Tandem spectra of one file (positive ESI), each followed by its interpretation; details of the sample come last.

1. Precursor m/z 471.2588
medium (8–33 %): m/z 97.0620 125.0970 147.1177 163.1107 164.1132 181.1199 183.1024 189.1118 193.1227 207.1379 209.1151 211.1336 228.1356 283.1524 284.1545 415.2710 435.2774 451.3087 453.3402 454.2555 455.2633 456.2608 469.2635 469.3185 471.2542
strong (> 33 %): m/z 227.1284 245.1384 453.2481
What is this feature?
Tentative composition C24H39O9+. RT 4.9 min.
Annotated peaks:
  471.2542 C24H39O9+ (precursor)
  454.2555 C24H38O8+•
  453.2481 C24H37O8+ loss of H2O
  415.2710 C22H39O7+ loss of C2O2
  283.1524 C15H23O5+ loss of C9H16O4
  245.1384 C12H21O5+
  227.1284 C12H19O4+
  211.1336 C12H19O3+
  207.1379 C13H19O2+
  193.1227 C12H17O2+
  189.1118 C9H17O4+
  183.1024 C10H15O3+
  163.1107 C11H15O+
  147.1177 C11H15+
  125.0970 C8H13O+

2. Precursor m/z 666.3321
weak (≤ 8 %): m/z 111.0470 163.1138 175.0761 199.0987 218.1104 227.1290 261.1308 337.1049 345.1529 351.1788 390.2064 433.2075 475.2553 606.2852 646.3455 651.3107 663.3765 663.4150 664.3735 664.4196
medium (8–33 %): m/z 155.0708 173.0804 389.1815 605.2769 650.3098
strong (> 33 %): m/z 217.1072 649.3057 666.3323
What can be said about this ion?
Tentative composition C30H52NO15+. RT 5.0 min.
Candidates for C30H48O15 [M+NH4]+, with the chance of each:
  O=C1CCCCC(=O)OCCOCCOC(=O)CCCCC(=O)OCCOCCOC(=O)CCCCC(=O)OCCOCCO1 (in silico) (0.20)
  none of these (0.80)
Annotated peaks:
  666.3323 C30H52NO15+ (precursor)
  649.3057 C30H49O15+ loss of NH3
  605.2769 C28H45O14+ loss of C2H7NO
  433.2075 C20H33O10+
  389.1815 C18H29O9+
  227.1290 C12H19O4+
  217.1072 C10H17O5+
  173.0804 C8H13O4+
  155.0708 C8H11O3+

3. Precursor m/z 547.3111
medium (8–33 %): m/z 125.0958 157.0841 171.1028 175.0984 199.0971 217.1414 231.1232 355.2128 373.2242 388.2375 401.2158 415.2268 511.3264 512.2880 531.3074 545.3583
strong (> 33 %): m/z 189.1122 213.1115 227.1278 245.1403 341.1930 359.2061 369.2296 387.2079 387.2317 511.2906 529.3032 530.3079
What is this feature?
Tentative composition C27H47O11+. RT 5.0 min.
Annotated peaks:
  529.3032 C27H45O10+ loss of H2O
  511.2906 C27H43O9+ loss of 2 H2O
  401.2158 C20H33O8+ loss of C7H14O3
  373.2242 C19H33O7+ loss of C8H14O4
  369.2296 C20H33O6+ loss of C7H14O5
  359.2061 C18H31O7+ loss of C9H16O4
  355.2128 C19H31O6+ loss of C8H16O5
  341.1930 C18H29O6+
  231.1232 C11H19O5+
  227.1278 C12H19O4+
  213.1115 C11H17O4+
  199.0971 C10H15O4+
  189.1122 C9H17O4+
  171.1028 C9H15O3+
  125.0958 C8H13O+

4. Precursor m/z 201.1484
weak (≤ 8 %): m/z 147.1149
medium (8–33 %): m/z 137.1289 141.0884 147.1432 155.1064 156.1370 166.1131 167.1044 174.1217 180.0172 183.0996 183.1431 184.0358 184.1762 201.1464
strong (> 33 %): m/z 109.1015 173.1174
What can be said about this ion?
Tentative composition C11H21O3+. RT 4.9 min.
Annotated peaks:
  201.1464 C11H21O3+ (precursor)
  173.1174 C9H17O3+ loss of C2H4
  155.1064 C9H15O2+ loss of C2H6O
  109.1015 C8H13+ loss of C3H8O3

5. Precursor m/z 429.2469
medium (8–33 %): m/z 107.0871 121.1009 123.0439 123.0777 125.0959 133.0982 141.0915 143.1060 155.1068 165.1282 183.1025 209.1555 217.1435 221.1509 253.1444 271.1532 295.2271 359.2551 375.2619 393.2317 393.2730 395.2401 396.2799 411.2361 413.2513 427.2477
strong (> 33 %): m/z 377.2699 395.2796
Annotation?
Tentative composition C22H37O8+. Another ion of the same compound would help confirm this. RT 4.8 min.

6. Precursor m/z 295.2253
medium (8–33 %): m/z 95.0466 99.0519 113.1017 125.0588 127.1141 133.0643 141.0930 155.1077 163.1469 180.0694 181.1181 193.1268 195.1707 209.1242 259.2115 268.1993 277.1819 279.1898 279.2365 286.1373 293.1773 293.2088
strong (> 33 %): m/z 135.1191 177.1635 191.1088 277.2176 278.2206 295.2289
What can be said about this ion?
Tentative composition C18H31O3+. Some main peaks are unassigned, so the spectrum may be mixed. RT 4.9 min.

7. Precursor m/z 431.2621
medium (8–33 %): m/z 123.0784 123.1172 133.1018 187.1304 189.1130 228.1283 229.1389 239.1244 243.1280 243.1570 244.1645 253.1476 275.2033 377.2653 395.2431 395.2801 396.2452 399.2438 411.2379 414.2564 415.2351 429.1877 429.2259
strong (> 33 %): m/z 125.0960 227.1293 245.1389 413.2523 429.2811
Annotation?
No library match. No formula scored well. Losses from the precursor: H2O to 413.2523. By mass alone: 133.1018 C10H13+, 123.1172 C9H15+. RT 4.9 min.

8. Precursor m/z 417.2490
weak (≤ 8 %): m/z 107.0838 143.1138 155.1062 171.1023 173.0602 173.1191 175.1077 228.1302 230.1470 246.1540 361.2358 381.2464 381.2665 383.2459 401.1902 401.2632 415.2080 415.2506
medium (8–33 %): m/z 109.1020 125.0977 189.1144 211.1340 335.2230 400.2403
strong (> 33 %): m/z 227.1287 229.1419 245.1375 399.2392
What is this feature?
Tentative composition C21H37O8+. Another ion of the same compound would help confirm this. RT 4.8 min.
Annotated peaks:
  399.2392 C21H35O7+ loss of H2O
  335.2230 C20H31O4+ loss of CH6O4
  245.1375 C12H21O5+ loss of C9H16O3
  229.1419 C12H21O4+ loss of C9H16O4
  227.1287 C12H19O4+ loss of C9H18O4
  211.1340 C12H19O3+
  171.1023 C9H15O3+
  155.1062 C9H15O2+
  109.1020 C8H13+

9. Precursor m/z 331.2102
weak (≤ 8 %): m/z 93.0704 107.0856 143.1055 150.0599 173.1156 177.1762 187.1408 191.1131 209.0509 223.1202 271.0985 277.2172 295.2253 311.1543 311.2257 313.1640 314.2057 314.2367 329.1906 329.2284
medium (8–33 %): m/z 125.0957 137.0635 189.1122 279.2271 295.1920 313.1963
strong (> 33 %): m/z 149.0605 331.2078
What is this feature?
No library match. Ranked ion formulas (unconfirmed): C17H31O6+, score 0.81. Top candidate: [M+H]+ of C17H30O6. Under C17H31O6+: main product ions: 295.1920 C17H27O4+, 189.1122 C9H17O4+, 149.0605 C9H9O2+, 143.1055 C8H15O2+, 125.0957 C8H13O+, 107.0856 C8H11+, 93.0704 C7H9+. RT 4.9 min.

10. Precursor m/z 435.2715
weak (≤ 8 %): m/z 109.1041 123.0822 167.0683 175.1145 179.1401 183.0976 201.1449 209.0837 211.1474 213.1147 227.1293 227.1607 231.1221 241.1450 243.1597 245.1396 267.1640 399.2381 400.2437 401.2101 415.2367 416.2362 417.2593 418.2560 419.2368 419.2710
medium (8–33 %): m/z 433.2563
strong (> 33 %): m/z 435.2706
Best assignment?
Tentative composition C23H40NaO6+. Another ion of the same compound would help confirm this. RT 4.7 min.

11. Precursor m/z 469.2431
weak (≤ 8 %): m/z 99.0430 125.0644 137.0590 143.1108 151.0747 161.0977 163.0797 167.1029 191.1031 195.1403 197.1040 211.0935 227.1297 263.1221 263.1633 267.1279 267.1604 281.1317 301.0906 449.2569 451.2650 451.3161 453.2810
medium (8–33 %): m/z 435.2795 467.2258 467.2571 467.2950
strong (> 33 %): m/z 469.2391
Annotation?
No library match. No formula scored well. RT 4.7 min.

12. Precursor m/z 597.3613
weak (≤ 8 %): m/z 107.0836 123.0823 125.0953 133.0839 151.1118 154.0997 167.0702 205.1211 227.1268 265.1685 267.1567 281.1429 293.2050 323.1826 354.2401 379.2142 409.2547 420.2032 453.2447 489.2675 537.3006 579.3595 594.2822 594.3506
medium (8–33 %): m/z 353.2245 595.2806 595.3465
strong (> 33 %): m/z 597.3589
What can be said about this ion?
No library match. No formula scored well. RT 5.1 min.

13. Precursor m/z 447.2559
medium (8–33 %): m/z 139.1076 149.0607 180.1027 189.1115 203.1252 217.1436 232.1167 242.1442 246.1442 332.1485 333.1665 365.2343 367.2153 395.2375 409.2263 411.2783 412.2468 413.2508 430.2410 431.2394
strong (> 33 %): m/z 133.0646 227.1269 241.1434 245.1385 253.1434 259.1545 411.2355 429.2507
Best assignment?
Tentative composition C22H39O9+. RT 4.7 min.
Annotated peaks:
  429.2507 C22H37O8+ loss of H2O
  412.2468 C22H36O7+•
  411.2355 C22H35O7+ loss of 2 H2O
  365.2343 C21H33O5+ loss of CH6O4
  332.1485 C15H24O8+•
  259.1545 C13H23O5+ loss of C9H16O4
  253.1434 C14H21O4+ loss of C8H18O5
  245.1385 C12H21O5+
  241.1434 C13H21O4+
  227.1269 C12H19O4+
  217.1436 C11H21O4+
  189.1115 C9H17O4+
  149.0607 C9H9O2+
  133.0646 C9H9O+

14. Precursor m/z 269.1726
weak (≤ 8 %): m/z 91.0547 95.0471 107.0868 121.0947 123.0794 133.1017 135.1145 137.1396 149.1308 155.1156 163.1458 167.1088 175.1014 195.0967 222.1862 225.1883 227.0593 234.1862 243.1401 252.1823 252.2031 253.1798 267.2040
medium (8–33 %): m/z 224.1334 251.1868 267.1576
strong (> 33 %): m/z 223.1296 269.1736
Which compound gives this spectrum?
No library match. No formula scored well. Losses from the precursor: C2H6O to 223.1296. RT 4.9 min.

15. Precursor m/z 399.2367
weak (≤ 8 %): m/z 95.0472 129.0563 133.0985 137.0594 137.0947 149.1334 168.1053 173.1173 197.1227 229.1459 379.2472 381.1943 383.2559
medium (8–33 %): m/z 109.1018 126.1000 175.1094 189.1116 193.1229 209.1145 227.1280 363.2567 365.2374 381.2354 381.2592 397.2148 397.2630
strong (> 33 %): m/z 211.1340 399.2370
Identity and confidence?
Tentative composition C21H35O7+. A better scan would help confirm this. RT 4.8 min.
Annotated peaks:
  399.2370 C21H35O7+ (precursor)
  227.1280 C12H19O4+ loss of C9H16O3
  211.1340 C12H19O3+ loss of C9H16O4
  193.1229 C12H17O2+
  189.1116 C9H17O4+
  173.1173 C9H17O3+
  149.1334 C11H17+
  137.0594 C8H9O2+
  109.1018 C8H13+

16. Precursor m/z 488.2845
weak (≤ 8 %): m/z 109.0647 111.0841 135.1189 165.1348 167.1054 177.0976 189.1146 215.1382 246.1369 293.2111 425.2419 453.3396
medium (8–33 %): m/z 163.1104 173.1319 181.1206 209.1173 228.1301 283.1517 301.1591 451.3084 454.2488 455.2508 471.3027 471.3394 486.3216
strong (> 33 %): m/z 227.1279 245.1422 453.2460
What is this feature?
Tentative composition C24H42NO9+. RT 5.0 min.
Annotated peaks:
  453.2460 C24H37O8+ loss of H2O + NH3
  293.2111 C18H29O3+ loss of C6H13NO6
  283.1517 C15H23O5+
  245.1422 C15H19NO2+•
  227.1279 C12H19O4+
  209.1173 C12H17O3+
  173.1319 C13H17+
  167.1054 C10H15O2+
  163.1104 C11H15O+
  109.0647 C7H9O+

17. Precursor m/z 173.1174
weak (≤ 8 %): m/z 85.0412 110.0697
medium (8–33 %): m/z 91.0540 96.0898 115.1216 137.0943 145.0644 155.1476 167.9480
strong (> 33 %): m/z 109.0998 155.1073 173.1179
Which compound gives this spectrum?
Likely formula C9H16O3 ([M+H]+, ion C9H17O3+). RT 4.9 min.

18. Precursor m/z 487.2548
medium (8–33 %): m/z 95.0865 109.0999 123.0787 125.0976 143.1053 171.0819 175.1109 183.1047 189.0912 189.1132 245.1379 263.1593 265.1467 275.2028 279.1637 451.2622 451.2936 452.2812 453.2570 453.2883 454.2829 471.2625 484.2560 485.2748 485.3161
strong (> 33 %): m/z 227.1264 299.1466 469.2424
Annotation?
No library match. Ranked ion formulas (unconfirmed): C25H35N4O6+, score 0.14. Losses from the precursor: H2O to 469.2424. By mass alone: 95.0865 C7H11+. RT 4.7 min.

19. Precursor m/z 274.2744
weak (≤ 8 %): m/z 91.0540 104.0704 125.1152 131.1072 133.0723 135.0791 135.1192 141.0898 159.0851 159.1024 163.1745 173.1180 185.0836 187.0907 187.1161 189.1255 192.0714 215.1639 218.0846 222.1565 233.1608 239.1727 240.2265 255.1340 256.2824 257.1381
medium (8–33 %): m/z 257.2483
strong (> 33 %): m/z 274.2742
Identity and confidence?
Tentative composition C16H36NO2+. RT 4.9 min.

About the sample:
Study organism: Homo sapiens
Acquired on: maXis
Preparation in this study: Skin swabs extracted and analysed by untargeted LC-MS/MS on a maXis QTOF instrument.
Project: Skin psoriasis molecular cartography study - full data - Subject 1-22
